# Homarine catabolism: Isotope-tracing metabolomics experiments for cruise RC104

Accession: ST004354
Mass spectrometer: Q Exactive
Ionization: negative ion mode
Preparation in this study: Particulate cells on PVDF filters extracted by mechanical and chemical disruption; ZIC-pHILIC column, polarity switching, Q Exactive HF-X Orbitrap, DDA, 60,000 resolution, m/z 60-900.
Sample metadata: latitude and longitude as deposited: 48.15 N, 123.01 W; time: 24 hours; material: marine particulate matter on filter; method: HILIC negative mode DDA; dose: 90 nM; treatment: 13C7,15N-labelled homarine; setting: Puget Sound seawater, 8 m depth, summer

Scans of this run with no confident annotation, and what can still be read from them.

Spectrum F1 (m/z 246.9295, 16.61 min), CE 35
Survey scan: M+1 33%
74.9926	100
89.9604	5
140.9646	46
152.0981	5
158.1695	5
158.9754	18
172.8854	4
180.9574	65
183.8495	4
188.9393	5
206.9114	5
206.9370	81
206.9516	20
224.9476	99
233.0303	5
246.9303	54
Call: Likely inorganic or metal-containing ion.

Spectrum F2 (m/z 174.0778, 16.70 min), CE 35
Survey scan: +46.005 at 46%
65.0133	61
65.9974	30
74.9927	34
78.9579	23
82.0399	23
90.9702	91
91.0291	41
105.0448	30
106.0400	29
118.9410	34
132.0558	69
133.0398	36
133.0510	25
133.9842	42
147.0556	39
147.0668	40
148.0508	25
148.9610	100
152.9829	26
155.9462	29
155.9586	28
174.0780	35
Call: Mass differences fit HCN to 147.0668. Fragments with one fitting formula: 133.0510 C6H5N4-, 132.0558 C7H6N3-, 106.0400 C5H4N3-, 105.0448 C6H5N2-, 91.0291 C5H3N2-, 82.0399 C3H4N3-.

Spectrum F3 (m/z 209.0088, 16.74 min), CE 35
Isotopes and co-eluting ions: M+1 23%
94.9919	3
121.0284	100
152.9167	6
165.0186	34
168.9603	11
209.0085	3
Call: Ion C9H5O6-, likely [M-H]- of C9H6O6; structure open.
Chance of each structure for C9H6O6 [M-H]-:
1,2,4-Benzenetricarboxylic acid, O=C(O)c1ccc(C(=O)O)c(C(=O)O)c1, p=48%
Trimesic acid, O=C(O)c1cc(C(=O)O)cc(C(=O)O)c1, p=25%
Hemimellitic acid, O=C(O)c1cccc(C(=O)O)c1C(=O)O, p=9%
5-(3-carboxyprop-2-enoyl)furan-2-carboxylic acid, O=C(O)C=CC(=O)c1ccc(C(=O)O)o1, p=4%
none of these, p=14%
Peaks:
209.0085 = C9H5O6- precursor
165.0186 = C8H5O4- loss of CO2
121.0284 = C7H5O2- loss of C2O4
